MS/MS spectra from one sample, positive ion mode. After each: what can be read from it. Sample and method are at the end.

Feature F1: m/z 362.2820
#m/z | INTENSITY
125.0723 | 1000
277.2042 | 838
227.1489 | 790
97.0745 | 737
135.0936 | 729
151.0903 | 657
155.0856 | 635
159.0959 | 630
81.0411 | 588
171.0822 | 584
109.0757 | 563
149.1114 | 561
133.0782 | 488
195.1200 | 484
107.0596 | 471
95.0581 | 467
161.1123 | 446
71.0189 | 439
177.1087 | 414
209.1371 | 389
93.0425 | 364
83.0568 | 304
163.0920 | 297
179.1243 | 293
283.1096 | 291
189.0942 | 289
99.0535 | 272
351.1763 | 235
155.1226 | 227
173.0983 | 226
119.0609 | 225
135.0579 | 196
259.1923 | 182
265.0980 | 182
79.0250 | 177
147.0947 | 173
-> Low-mass fragments fit 155.0856 C12H11+, 109.0757 C6H9N2+, 107.0596 C6H7N2+. Formula: undetermined. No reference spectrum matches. Observed at 251 s.

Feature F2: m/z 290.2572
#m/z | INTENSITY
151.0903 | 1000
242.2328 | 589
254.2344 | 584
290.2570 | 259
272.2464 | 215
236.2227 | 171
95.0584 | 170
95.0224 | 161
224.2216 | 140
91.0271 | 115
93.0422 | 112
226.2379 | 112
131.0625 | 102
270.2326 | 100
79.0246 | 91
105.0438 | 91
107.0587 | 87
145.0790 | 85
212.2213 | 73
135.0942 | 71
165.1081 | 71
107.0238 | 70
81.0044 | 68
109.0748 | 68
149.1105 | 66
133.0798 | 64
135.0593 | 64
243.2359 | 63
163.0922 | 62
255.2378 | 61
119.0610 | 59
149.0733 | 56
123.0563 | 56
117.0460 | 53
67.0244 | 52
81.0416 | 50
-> Losses from the precursor: H2O to 272.2464, 2 H2O to 254.2344. Low-mass fragments fit 105.0438 C6H5N2+. Formula: undetermined. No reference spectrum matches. Observed at 255 s.

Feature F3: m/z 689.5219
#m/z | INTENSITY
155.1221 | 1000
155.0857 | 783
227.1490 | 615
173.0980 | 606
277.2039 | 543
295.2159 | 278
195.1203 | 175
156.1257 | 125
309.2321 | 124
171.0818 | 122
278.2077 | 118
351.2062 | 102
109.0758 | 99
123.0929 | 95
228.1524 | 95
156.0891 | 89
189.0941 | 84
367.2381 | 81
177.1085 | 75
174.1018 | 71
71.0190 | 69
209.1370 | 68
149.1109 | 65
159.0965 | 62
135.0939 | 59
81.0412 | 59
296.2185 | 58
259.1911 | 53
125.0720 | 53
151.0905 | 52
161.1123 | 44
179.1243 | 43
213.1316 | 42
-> Low-mass fragments fit 155.0857 C12H11+, 109.0758 C6H9N2+. Formula: undetermined. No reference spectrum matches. Observed at 255 s.

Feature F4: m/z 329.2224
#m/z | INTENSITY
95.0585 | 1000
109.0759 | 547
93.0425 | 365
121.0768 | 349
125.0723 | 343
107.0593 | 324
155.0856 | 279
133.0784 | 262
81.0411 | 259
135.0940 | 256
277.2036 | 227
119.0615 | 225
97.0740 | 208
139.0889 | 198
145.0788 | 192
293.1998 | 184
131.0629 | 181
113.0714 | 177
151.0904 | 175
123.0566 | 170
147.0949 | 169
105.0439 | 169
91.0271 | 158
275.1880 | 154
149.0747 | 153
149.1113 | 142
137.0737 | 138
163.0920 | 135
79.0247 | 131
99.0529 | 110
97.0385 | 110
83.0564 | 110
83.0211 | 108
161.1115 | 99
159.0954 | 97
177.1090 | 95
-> Losses from the precursor: 2 H2O to 293.1998. Low-mass fragments fit 155.0856 C12H11+, 113.0714 C5H9N2O+, 109.0759 C6H9N2+, 105.0439 C6H5N2+. Formula: undetermined. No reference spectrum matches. Observed at 258 s.

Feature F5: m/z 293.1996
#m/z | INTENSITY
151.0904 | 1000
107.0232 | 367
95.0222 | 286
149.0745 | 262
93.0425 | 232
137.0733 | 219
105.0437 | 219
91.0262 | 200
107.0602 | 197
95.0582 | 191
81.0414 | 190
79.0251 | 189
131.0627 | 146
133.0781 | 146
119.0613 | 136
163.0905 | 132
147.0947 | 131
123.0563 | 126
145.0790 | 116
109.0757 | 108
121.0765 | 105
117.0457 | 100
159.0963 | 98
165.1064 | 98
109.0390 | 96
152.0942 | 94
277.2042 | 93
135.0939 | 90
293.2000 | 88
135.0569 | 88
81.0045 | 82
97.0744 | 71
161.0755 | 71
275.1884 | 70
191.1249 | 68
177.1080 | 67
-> Low-mass fragments fit 109.0757 C6H9N2+, 107.0602 C6H7N2+. Formula: undetermined. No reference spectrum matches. Observed at 260 s.

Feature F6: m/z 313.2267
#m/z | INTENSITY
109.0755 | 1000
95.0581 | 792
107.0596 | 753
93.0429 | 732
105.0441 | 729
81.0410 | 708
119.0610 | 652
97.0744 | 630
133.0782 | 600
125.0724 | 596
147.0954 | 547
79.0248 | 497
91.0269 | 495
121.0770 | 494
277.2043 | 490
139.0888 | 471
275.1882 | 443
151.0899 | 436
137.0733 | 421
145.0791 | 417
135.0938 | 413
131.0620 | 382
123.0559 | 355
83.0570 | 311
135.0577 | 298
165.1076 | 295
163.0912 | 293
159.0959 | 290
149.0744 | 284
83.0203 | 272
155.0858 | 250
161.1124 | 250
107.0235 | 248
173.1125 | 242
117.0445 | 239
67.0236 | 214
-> Losses from the precursor: 2 H2O to 277.2043. Low-mass fragments fit 155.0858 C12H11+, 117.0445 C7H5N2+, 109.0755 C6H9N2+, 107.0596 C6H7N2+, 105.0441 C6H5N2+. Formula: undetermined. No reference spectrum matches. Observed at 260 s.

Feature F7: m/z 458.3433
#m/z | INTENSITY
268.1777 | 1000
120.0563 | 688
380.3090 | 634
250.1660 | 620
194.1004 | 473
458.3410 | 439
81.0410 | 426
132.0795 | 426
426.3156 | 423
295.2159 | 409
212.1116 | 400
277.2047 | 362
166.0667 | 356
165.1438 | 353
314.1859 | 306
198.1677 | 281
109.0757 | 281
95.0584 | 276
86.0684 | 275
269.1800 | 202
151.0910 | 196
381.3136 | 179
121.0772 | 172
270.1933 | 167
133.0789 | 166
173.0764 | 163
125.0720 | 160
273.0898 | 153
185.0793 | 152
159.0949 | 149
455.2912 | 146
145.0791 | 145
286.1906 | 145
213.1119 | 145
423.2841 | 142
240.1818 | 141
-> Losses from the precursor: CH4O to 426.3156. Low-mass fragments fit 109.0757 C6H9N2+. Formula: undetermined. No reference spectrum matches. Observed at 260 s.

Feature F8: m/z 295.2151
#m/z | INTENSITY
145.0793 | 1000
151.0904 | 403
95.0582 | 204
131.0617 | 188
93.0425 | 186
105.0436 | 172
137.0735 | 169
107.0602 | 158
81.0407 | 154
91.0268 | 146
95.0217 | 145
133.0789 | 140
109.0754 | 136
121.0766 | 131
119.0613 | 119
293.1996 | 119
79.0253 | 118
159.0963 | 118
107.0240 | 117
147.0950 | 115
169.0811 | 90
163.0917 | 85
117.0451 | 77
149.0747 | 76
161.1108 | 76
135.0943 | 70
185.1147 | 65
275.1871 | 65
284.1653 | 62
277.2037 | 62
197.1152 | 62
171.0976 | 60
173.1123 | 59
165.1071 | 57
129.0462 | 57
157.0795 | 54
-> Low-mass fragments fit 117.0451 C7H5N2+, 109.0754 C6H9N2+, 107.0602 C6H7N2+. Formula: undetermined. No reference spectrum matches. Observed at 262 s.

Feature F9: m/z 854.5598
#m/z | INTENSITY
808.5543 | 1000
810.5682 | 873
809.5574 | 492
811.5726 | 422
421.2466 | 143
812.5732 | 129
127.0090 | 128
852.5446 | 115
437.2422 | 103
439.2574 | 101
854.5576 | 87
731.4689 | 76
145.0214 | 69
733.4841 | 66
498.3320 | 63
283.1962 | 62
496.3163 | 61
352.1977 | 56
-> Losses from the precursor: CO2 to 810.5682, CH2O2 to 808.5543. Formula: undetermined. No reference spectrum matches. Observed at 262 s.

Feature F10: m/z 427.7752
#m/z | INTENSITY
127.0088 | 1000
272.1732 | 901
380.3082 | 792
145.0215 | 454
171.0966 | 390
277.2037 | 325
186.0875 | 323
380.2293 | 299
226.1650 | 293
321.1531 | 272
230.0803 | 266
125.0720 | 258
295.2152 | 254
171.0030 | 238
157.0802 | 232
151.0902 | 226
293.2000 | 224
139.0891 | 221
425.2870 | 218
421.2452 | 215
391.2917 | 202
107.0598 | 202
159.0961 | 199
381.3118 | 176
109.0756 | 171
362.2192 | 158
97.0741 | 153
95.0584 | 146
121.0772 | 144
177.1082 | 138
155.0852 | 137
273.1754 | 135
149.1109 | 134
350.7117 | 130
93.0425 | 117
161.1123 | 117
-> Low-mass fragments fit 155.0852 C12H11+, 109.0756 C6H9N2+, 107.0598 C6H7N2+. Formula: undetermined. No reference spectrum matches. Observed at 262 s.

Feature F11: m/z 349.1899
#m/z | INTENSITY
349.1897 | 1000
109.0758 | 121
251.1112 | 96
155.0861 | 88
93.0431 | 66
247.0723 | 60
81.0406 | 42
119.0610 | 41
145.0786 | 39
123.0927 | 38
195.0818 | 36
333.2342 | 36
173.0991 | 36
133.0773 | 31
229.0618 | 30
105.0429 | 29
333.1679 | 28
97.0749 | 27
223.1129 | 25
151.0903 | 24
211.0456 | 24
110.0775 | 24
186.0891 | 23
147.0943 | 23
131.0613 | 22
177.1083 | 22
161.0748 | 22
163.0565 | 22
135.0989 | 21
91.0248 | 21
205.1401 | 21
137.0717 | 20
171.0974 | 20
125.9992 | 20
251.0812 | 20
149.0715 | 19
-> Low-mass fragments fit 155.0861 C12H11+, 109.0758 C6H9N2+. Formula: undetermined. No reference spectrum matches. Observed at 266 s.

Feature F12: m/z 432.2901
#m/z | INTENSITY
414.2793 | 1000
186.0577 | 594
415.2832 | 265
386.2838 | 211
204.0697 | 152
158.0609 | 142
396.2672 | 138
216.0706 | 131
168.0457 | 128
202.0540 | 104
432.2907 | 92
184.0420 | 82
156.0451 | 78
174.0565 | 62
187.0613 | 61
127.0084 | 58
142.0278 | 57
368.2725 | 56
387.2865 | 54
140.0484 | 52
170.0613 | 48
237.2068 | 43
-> Likely formula C29H37NO2 ([M+H]+, ion C29H38NO2+). Observed at 268 s.
Peaks: m/z 432.2907 C29H38NO2+ precursor | m/z 414.2793 C29H36NO+ (H2O lost) | m/z 396.2672 C29H34N+ (2 H2O lost) | m/z 386.2838 C28H36N+ (CH2O2 lost) | m/z 158.0609 C10H8NO+ | m/z 156.0451 C10H6NO+
Structure candidates for C29H37NO2 [M+H]+, most likely first: Aglepristone, CC=CC1(O)CCC2C3CCC4=CC(=O)CCC4=C3C(c3ccc(N(C)C)cc3)CC21C (0.27) | none of these (0.73)

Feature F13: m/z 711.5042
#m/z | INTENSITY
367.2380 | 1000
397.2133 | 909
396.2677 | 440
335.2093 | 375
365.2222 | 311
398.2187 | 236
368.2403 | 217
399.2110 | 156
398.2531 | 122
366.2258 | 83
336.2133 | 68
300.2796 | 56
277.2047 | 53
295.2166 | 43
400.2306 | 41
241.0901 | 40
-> Candidate ion formulas, none certain: C37H73N2NaO7P+, score 0.10. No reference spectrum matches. Observed at 269 s.

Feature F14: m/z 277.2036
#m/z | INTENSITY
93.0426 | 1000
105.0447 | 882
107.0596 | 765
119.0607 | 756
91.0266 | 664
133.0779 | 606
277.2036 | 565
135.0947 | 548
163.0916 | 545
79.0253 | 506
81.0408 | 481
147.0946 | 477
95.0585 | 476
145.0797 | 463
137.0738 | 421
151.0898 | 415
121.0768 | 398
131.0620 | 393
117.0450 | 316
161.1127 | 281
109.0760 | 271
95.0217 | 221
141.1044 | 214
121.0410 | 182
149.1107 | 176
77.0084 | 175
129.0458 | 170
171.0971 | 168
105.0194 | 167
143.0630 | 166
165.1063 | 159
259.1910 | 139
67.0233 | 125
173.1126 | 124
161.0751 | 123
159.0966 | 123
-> Low-mass fragments fit 119.0607 C7H7N2+, 117.0450 C7H5N2+, 109.0760 C6H9N2+, 105.0447 C6H5N2+. Formula: undetermined. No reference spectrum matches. Observed at 271 s.

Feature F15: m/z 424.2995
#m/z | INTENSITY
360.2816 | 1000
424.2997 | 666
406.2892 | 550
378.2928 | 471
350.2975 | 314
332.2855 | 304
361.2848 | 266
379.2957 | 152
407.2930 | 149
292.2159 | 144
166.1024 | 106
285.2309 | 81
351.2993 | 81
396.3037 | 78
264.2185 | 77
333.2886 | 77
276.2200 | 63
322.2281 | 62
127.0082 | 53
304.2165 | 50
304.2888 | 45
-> Losses from the precursor: H2O to 406.2892, CH2O2 to 378.2928, CH2O2 + H2O to 360.2816, C2H2O3 to 350.2975. Candidate ion formulas, none certain: C23H42N3O2S+, score 0.25. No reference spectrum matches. Observed at 274 s.

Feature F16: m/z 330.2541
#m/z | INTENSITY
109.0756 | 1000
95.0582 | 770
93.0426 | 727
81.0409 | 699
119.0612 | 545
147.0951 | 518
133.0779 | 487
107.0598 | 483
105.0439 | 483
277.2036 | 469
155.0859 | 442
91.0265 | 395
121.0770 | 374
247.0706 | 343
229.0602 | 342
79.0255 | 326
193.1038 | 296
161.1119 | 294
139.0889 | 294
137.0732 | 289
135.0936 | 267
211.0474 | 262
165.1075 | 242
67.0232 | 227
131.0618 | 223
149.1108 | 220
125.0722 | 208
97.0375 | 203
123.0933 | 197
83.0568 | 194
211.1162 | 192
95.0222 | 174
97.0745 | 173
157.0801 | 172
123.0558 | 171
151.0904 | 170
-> Low-mass fragments fit 155.0859 C12H11+, 109.0756 C6H9N2+, 107.0598 C6H7N2+, 105.0439 C6H5N2+. Formula: undetermined. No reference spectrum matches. Observed at 275 s.

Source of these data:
Organism or sample type: Polyporus leptocephalus
MS platform: impact HD
Study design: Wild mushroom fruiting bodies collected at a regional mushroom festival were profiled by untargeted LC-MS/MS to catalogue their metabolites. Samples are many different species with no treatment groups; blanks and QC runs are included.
Sample metadata: setting: wild collected, mushroom festival, rural; material: mushroom fruiting body tissue; extract: methanol
Project: Mount Pisgah Mushrooms 2019 Samples
